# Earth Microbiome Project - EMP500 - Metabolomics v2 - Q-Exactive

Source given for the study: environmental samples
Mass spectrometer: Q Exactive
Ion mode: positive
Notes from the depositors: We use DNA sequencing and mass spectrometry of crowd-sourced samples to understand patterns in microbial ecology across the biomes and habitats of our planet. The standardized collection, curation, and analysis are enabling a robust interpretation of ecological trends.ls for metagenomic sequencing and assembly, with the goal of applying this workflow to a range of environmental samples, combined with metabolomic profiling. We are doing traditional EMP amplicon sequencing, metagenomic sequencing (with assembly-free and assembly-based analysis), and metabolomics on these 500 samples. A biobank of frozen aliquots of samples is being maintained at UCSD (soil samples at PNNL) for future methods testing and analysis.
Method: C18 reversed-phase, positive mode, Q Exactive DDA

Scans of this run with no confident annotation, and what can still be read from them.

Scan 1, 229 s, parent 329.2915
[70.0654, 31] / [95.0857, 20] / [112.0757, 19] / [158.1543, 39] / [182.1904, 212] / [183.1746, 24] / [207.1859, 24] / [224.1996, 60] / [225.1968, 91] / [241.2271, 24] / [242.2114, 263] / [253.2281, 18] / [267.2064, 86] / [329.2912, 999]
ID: Low-mass fragments fit 158.1543 C9H20NO+, 112.0757 C6H10NO+, 95.0857 C7H11+, 70.0654 C4H8N+. Formula candidates: C17H37N4O2+ 0.19. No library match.

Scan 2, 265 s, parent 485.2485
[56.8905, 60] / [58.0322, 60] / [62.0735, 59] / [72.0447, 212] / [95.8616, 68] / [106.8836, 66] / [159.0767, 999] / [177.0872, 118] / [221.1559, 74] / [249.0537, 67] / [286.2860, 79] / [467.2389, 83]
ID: Low-mass fragments fit 159.0767 C6H11N2O3+, 72.0447 C3H6NO+. No formula scored well. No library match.

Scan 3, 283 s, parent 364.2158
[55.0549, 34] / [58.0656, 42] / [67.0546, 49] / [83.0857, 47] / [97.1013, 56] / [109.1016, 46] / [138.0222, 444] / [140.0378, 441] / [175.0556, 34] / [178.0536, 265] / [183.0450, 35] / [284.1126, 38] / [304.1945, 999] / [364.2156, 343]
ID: Best ion formula, uncertain: C17H34NO5S+.
Assigned peaks: 58.0656 = C3H8N+ | 67.0546 = C5H7+ | 83.0857 = C6H11+ | 97.1013 = C7H13+ | 109.1016 = C8H13+ | 138.0222 = C3H8NO3S+ | 140.0378 = C3H10NO3S+ | 178.0536 = C6H12NO3S+ | 304.1945 = C15H30NO3S+ (loss of C2H4O2) | 364.2156 = C17H34NO5S+ precursor

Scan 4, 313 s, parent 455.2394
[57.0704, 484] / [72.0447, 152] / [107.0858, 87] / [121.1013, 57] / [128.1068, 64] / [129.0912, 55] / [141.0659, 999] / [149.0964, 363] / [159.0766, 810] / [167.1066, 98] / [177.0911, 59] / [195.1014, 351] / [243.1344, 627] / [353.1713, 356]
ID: Formula candidates: C22H35N2O8+ 0.51. If C22H35N2O8+: peaks explained: 353.1713 C17H25N2O6+, 243.1344 C11H19N2O4+, 195.1014 C11H15O3+, 177.0911 C11H13O2+, 167.1066 C10H15O2+, 159.0766 C6H11N2O3+, 149.0964 C10H13O+, 141.0659 C6H9N2O2+, 129.0912 C7H13O2+, 128.1068 C7H14NO+, 121.1013 C9H13+, 107.0858 C8H11+, 72.0447 C3H6NO+, 57.0704 C4H9+. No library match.

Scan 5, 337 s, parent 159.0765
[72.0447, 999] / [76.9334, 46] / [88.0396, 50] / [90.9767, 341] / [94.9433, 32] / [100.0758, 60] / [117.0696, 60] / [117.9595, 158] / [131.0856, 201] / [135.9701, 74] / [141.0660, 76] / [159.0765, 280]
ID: Low-mass fragments fit 141.0660 C6H9N2O2+, 100.0758 C5H10NO+, 72.0447 C3H6NO+. No formula scored well. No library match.

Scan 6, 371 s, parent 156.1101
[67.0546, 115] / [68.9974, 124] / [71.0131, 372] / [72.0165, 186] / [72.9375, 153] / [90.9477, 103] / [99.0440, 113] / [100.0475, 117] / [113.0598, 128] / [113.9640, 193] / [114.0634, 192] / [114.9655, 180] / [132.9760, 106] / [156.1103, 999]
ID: Ion formula C9H15O2+; adduct and structure open. The selected precursor is its M+1 isotope peak.
